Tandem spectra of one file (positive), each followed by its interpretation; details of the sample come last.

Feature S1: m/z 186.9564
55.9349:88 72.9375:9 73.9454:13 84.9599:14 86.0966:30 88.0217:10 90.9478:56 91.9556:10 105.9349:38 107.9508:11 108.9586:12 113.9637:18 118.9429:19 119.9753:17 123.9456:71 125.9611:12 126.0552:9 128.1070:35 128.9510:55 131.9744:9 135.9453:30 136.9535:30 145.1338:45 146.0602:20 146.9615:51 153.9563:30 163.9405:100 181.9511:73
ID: Reads as inorganic or metal-containing ion. Estimated probability 0.80. Observed at 47 s.

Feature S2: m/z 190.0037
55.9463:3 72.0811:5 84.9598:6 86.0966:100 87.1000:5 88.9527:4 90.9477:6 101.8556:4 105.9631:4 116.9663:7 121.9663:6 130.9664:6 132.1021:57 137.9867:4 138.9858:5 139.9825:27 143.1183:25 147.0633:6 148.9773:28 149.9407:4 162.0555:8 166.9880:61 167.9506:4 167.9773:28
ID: Reads as inorganic or metal-containing ion. A better scan would help confirm this. Estimated probability 0.78. Observed at 47 s.

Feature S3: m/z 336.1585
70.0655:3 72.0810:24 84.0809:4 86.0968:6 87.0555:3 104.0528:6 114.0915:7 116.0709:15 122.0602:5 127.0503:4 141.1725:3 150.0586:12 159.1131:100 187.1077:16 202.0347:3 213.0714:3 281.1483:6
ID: Main product ions: 187.1077 C8H15N2O3+, 159.1131 C7H15N2O2+, 116.0709 C5H10NO2+, 72.0810 C4H10N+. [M+H]+ of C13H25N3O5S; a weak lead is Ser-Val-Met, CSCCC(NC(=O)C(NC(=O)C(N)CO)C(C)C)C(=O)O or something close to it. Likely class: Carboxylic acids and derivatives. Estimated probability 0.62. Observed at 44 s.
Ranked candidates for C13H25N3O5S [M+H]+: 0.62 Ser-Val-Met, CSCCC(NC(=O)C(NC(=O)C(N)CO)C(C)C)C(=O)O; 0.38 not listed

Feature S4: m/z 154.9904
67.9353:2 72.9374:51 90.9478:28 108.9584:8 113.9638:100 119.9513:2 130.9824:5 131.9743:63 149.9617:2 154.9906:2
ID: Reads as inorganic or metal-containing ion. Estimated probability 0.80. Observed at 39 s.

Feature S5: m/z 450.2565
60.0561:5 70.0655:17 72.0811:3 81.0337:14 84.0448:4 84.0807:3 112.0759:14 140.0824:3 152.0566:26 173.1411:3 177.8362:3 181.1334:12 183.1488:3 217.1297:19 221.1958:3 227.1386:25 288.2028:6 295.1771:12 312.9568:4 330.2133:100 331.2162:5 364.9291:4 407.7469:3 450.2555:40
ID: Best ion formula, uncertain: C18H36N5O8+. A better scan would help confirm this. Estimated probability 0.72. Observed at 39 s.

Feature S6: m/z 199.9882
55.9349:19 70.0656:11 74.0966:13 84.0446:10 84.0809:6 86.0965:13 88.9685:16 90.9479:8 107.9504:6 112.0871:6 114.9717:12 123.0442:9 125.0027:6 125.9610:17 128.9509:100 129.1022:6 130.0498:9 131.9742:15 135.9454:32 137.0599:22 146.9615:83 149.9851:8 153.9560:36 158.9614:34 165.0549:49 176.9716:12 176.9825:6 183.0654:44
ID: Reads as inorganic or metal-containing ion. Estimated probability 0.80. Observed at 39 s.

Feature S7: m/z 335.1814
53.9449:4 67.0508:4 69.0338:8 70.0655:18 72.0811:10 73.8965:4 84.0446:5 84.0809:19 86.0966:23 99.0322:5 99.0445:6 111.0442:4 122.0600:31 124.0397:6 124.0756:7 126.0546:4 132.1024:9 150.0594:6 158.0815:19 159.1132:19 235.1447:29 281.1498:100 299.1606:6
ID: Mass differences fit 3 H2O to 281.1498. Likely formula C14H26N2O7 ([M+H]+, ion C14H27N2O7+). Estimated probability 0.70. Observed at 41 s.

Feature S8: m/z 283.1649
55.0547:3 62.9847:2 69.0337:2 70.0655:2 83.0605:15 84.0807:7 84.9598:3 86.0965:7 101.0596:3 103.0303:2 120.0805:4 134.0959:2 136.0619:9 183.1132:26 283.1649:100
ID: Main product ions: 183.1132 C9H15N2O2+, 84.0807 C5H10N+, 83.0605 C4H7N2+. Best ion formula, uncertain: C14H23N2O4+. Estimated probability 0.62. Observed at 46 s.
Ranked candidates for C14H23N2O4 [M]+: 0.16 Cc1n(CCCCC(=O)O)cc[n+]1CCCCC(=O)O (in silico); 0.84 not listed

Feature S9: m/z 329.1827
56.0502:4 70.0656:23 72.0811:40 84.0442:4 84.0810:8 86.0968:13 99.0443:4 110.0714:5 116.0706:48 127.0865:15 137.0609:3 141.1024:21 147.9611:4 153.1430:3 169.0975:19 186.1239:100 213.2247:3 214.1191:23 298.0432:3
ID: Assigned ions: 214.1191 C9H16N3O3+, 186.1239 C8H16N3O2+, 116.0706 C5H10NO2+, 72.0811 C4H10N+. [M+H]+ of C14H24N4O5; a weak lead is Asn-Val-Pro, CC(C)C(NC(=O)C(N)CC(N)=O)C(=O)N1CCCC1C(=O)O or something close to it. Estimated probability 0.60. Observed at 41 s.
Ranked candidates for C14H24N4O5 [M+H]+: 0.60 Asn-Val-Pro, CC(C)C(NC(=O)C(N)CC(N)=O)C(=O)N1CCCC1C(=O)O; 0.40 not listed

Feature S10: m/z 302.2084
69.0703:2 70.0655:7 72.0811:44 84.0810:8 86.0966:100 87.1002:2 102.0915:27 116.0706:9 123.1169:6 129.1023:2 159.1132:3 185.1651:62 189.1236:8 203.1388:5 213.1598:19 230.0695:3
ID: Main product ions: 185.1651 C10H21N2O+, 102.0915 C5H12NO+, 86.0966 C5H12N+, 72.0811 C4H10N+. [M+H]+ of C14H27N3O4; a weak lead is Ile-Val-Ala, CCC(C)C(N)C(=O)NC(C(=O)NC(C)C(=O)O)C(C)C or something close to it. Estimated probability 0.51. Observed at 39 s.
Ranked candidates for C14H27N3O4 [M+H]+: 0.24 Ile-Val-Ala, CCC(C)C(N)C(=O)NC(C(=O)NC(C)C(=O)O)C(C)C; 0.04 Val-Ile-Ala, CCC(C)C(NC(=O)C(N)C(C)C)C(=O)NC(C)C(=O)O; 0.03 Leu-Val-Ala, CC(C)CC(N)C(=O)NC(C(=O)NC(C)C(=O)O)C(C)C; 0.69 not listed

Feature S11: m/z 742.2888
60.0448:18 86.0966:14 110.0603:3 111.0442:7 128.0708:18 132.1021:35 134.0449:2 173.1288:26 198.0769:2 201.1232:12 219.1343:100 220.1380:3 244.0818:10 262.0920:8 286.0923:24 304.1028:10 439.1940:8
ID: Fragments with one fitting formula: 173.1288 C8H17N2O2+, 132.1021 C6H14NO2+, 128.0708 C6H10NO2+, 111.0442 C6H7O2+, 86.0966 C5H12N+, 60.0448 C2H6NO+. Tentative formulas, best first: C29H48N3O19+, score 0.16. Observed at 37 s.

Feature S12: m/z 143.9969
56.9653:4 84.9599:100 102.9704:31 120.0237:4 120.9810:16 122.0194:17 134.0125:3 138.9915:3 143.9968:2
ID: Reads as inorganic or metal-containing ion. Estimated probability 0.80. Observed at 44 s.

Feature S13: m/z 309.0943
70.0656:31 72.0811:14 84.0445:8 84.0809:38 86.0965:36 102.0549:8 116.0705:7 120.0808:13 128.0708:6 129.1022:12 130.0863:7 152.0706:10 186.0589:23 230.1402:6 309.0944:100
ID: Fragments with one fitting formula: 152.0706 C8H10NO2+, 129.1022 C6H13N2O+, 120.0808 C8H10N+, 86.0965 C5H12N+, 84.0809 C5H10N+, 84.0445 C4H6NO+, 72.0811 C4H10N+, 70.0656 C4H8N+. Tentative formulas, best first: C11H13N6O5+, score 0.38; C11H21N2O4S2+, score 0.17. Observed at 44 s.

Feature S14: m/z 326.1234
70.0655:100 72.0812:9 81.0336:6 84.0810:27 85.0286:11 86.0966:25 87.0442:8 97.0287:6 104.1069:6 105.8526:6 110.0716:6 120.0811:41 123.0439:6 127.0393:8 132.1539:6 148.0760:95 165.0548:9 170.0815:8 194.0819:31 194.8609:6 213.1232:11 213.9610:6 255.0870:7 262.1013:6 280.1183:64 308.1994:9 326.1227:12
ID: Mass differences fit CH2O2 to 280.1183, C5H8O4 to 194.0819. [M+H]+ of C15H19NO7; a weak lead is O=C(O)CCCC(NC(Cc1ccc(O)cc1)C(=O)O)C(=O)O or something close to it. Likely class: Carboxylic acids and derivatives. Estimated probability 0.54. Observed at 47 s.
Ranked candidates: 0.34 O=C(O)CCCC(NC(Cc1ccc(O)cc1)C(=O)O)C(=O)O as [M+H]+; 0.04 CC(=O)OC(C)C(NC(Cc1ccc(O)cc1)C(=O)O)C(=O)O as [M+H]+; 0.03 N-Fructosyl tyrosine, O=C(O)C(Cc1ccc(O)cc1)NCC1(O)OC(CO)C(O)C1O as [M+H-H2O]+; 0.59 not listed

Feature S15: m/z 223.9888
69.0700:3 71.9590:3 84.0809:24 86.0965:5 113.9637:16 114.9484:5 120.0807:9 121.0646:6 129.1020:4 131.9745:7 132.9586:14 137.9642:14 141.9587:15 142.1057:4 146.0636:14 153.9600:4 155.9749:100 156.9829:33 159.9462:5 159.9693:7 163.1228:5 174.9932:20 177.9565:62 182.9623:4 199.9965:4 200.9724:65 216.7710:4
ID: Reads as inorganic or metal-containing ion. Estimated probability 0.80. Observed at 42 s.

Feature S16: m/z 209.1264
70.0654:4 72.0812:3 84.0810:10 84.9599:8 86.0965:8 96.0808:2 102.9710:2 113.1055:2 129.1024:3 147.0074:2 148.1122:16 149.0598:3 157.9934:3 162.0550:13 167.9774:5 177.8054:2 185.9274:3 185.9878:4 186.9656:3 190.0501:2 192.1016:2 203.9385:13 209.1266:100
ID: The ion is C9H18N2NaO2+. Another ion of the same compound would help confirm this. Observed at 41 s.

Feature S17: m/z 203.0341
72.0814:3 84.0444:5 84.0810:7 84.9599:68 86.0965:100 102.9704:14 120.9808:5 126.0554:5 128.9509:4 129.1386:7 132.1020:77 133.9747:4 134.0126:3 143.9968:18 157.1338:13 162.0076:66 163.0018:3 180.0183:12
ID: Fragments with one fitting formula: 84.0444 C4H6NO+. Observed at 48 s.

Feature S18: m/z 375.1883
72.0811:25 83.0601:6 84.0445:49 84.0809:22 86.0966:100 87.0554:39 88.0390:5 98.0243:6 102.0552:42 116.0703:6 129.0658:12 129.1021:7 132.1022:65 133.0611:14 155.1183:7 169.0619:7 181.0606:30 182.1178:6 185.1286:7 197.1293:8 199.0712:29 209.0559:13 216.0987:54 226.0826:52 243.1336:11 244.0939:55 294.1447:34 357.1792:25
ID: Mass differences fit H2O to 357.1792. Main product ions: 244.0939 C9H14N3O5+, 132.1022 C6H14NO2+, 86.0966 C5H12N+. [M+H]+ of C15H26N4O7; a weak lead is Asn-Glu-Ile, CCC(C)C(NC(=O)C(CCC(=O)O)NC(=O)C(N)CC(N)=O)C(=O)O or something close to it. Estimated probability 0.52. Observed at 41 s.
Ranked candidates for C15H26N4O7 [M+H]+: 0.34 Asn-Glu-Ile, CCC(C)C(NC(=O)C(CCC(=O)O)NC(=O)C(N)CC(N)=O)C(=O)O; 0.03 Asn-Glu-Leu, CC(C)CC(NC(=O)C(CCC(=O)O)NC(=O)C(N)CC(N)=O)C(=O)O; 0.63 not listed

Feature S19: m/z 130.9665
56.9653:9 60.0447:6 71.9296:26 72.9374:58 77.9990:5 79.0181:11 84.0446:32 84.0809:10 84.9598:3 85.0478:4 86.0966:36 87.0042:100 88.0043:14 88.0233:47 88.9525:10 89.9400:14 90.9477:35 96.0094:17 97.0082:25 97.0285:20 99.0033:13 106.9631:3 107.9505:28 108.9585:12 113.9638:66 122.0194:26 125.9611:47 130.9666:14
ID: Probably not a sample metabolite as such: iron adduct ion, FeC2H5NO2+. Estimated probability 0.97. Observed at 38 s.

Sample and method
Source: Rattus norvegicus
Mass spectrometer: maXis
Preparation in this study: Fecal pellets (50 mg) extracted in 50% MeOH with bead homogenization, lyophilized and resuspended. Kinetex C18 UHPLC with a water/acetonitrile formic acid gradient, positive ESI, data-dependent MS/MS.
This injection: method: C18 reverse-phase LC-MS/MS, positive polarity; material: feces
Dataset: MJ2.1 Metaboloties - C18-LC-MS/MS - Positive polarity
Tags: MJ2.1 metabolites
MassIVE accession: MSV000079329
